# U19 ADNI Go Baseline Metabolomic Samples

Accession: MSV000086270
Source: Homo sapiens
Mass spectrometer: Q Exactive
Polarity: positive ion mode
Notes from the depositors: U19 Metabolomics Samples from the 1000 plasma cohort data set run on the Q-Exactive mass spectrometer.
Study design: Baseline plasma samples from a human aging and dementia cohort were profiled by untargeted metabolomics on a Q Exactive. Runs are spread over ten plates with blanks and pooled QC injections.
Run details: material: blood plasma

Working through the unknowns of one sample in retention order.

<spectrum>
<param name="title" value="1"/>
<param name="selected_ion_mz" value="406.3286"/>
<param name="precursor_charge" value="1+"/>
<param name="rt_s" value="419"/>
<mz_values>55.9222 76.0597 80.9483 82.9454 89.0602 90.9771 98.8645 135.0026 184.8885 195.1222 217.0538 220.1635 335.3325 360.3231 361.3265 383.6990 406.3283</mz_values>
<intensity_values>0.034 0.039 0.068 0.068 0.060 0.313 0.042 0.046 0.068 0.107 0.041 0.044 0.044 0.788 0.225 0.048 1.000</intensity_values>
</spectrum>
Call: Likely formula C23H45NO3 ([M+Na]+, ion C23H45NNaO3+). Another ion of the same compound would help confirm this. (p = 0.89).
Peaks: 406.3283 C23H45NNaO3+ precursor; 360.3231 C22H43NNaO+ loss of CH2O2

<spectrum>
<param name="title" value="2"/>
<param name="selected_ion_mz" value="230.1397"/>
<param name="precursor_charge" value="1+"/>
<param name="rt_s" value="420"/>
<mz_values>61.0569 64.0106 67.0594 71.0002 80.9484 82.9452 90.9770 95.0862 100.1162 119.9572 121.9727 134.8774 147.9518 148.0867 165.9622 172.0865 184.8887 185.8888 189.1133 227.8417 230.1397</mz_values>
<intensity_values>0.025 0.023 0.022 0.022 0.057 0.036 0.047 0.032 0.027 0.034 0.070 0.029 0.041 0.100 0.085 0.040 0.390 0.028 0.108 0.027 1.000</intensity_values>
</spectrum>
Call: Ion formula C12H16N5+; adduct and structure open. This scan alone may not settle the call.

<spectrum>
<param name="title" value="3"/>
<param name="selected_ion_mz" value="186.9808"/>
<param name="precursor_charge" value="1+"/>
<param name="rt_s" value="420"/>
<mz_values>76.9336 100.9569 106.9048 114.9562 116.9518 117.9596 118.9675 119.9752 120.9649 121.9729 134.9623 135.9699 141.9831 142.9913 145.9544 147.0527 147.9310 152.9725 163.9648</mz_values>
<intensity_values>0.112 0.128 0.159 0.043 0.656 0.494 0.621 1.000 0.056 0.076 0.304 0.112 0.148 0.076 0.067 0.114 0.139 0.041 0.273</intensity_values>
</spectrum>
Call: Likely inorganic or metal-containing ion. (p = 0.80)

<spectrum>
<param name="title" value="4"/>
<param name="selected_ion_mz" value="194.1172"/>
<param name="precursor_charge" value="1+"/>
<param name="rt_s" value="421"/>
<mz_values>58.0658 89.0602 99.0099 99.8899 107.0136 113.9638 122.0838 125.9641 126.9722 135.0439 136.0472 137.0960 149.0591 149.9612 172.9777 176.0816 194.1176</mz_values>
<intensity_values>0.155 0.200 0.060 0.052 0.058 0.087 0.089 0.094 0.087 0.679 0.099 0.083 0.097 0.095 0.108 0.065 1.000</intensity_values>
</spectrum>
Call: Ion formula probably C11H16NO2+. (p = 0.66).
Peaks: 194.1176 C11H16NO2+ precursor; 149.0591 C9H9O2+ loss of C2H7N; 137.0960 C9H13O+ loss of C2H3NO; 135.0439 C8H7O2+ loss of C3H9N; 58.0658 C3H8N+
Structure candidates for C11H16NO2 [M]+, most likely first: 0.28 (3-carboxyphenyl)methyl-trimethylazanium, C[N+](C)(C)Cc1cccc(C(=O)O)c1; 0.05 (4-carboxyphenyl)methyl-trimethylazanium, C[N+](C)(C)Cc1ccc(C(=O)O)cc1; 0.67 other

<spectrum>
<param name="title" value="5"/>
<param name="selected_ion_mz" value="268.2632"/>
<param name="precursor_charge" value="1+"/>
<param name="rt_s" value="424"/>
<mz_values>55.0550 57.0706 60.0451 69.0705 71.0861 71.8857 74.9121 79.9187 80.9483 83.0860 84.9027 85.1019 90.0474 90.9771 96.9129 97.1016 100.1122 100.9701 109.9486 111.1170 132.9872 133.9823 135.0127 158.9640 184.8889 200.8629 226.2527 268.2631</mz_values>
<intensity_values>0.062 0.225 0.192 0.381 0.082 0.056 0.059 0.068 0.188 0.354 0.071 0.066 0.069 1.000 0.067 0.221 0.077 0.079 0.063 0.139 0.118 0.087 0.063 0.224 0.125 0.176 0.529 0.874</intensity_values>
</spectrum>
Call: Ion formula probably C17H34NO+. (p = 0.80).
Peaks: 268.2631 C17H34NO+ precursor; 226.2527 C15H32N+ loss of C2H2O; 111.1170 C8H15+; 100.1122 C6H14N+; 97.1016 C7H13+; 85.1019 C6H13+; 83.0860 C6H11+; 71.0861 C5H11+; 69.0705 C5H9+; 60.0451 C2H6NO+; 57.0706 C4H9+; 55.0550 C4H7+
Structure candidates for C17H33NO [M+H]+, most likely first: 0.37 N-[(E)-pentadec-2-enyl]acetamide, CCCCCCCCCCCCC=CCNC(C)=O; 0.63 other

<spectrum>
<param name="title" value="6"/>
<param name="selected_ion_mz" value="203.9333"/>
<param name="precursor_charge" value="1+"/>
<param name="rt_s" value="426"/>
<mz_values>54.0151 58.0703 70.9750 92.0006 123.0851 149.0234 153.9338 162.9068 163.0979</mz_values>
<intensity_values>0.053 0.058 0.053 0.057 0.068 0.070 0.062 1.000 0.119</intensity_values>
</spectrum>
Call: Likely inorganic or metal-containing ion. (p = 0.80)

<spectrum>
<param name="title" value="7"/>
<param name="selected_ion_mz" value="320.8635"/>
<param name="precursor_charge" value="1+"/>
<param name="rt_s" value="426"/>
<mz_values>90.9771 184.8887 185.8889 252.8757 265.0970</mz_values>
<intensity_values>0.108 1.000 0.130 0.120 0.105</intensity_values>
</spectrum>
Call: Likely inorganic or metal-containing ion. (p = 0.80)

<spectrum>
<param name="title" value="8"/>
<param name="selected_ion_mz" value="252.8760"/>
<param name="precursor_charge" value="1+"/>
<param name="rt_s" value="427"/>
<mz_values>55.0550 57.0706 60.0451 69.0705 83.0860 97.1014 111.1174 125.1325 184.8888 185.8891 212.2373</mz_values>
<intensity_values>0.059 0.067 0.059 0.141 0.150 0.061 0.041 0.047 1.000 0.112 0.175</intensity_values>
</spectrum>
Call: Unknown.

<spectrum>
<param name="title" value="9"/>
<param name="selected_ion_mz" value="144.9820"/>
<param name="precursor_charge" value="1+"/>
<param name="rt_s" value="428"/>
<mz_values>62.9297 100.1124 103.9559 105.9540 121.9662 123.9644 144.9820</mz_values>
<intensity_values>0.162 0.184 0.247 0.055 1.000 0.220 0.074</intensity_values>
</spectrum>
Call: Likely inorganic or metal-containing ion. (p = 0.80)

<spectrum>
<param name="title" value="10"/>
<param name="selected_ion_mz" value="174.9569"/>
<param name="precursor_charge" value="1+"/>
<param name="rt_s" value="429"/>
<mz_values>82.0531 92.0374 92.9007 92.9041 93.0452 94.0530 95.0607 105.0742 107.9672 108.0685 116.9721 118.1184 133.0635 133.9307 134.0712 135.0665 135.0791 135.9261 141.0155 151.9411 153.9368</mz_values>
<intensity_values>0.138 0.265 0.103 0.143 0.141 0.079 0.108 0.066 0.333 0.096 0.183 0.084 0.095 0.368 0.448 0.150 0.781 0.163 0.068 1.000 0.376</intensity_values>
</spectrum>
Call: Likely inorganic or metal-containing ion. This scan alone may not settle the call. (p = 0.78)

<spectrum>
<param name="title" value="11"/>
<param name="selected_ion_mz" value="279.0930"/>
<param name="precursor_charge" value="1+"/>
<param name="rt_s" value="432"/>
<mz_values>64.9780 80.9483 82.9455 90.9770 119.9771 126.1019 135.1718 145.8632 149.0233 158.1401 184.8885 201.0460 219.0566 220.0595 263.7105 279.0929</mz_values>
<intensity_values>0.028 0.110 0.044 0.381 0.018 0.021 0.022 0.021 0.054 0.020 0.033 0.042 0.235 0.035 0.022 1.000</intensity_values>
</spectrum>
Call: Ion formula C18H16OP+; adduct and structure open. This scan alone may not settle the call.

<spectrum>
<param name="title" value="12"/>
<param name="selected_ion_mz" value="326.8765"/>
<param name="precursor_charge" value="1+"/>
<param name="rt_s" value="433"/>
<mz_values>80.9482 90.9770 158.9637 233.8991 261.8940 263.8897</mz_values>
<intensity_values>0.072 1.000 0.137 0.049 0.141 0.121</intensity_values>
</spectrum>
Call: Likely inorganic or metal-containing ion. (p = 0.80)

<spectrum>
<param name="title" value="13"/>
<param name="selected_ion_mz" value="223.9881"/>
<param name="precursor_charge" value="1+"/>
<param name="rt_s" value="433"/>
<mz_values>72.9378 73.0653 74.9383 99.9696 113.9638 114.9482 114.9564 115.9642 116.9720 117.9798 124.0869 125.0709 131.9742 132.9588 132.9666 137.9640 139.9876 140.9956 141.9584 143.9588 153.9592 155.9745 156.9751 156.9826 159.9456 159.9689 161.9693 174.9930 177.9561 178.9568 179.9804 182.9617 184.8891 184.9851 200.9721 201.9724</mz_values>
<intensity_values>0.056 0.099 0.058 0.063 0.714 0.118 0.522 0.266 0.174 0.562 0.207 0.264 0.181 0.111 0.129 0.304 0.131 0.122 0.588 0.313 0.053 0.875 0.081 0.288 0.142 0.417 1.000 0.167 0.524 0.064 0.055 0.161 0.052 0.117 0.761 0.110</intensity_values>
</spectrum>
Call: Likely inorganic or metal-containing ion. (p = 0.80)

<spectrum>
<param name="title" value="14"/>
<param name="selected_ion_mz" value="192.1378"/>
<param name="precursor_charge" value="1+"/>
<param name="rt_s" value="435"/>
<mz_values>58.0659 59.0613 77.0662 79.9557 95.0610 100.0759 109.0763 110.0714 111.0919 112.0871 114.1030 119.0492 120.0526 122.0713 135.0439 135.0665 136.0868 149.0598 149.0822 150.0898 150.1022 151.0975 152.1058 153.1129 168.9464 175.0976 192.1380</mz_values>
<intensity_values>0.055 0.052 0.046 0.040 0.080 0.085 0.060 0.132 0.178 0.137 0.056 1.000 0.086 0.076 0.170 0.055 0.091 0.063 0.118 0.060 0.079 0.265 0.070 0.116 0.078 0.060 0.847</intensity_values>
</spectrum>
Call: Ion formula C12H18NO+; adduct and structure open.

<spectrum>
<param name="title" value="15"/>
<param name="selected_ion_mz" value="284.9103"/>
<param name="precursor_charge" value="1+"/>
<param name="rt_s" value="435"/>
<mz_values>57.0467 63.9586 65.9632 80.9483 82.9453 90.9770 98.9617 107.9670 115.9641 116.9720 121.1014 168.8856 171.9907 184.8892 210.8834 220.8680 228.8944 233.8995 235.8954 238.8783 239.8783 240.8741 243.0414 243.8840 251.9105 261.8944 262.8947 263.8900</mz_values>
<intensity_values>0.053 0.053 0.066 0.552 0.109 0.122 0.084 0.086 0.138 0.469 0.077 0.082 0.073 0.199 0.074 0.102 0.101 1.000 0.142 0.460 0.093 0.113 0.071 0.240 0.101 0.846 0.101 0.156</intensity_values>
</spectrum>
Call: Likely inorganic or metal-containing ion. (p = 0.80)

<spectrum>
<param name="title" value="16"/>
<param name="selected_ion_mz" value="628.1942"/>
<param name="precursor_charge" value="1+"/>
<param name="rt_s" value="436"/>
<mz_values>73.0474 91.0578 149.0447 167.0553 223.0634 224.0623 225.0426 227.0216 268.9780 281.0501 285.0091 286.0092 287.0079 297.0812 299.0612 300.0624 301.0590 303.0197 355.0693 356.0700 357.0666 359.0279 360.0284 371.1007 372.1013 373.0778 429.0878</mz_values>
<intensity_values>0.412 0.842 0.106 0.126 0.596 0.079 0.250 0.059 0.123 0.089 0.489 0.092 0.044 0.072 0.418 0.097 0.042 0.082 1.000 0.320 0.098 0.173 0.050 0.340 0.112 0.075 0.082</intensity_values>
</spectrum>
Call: Likely siloxane background ion. (p = 0.95)
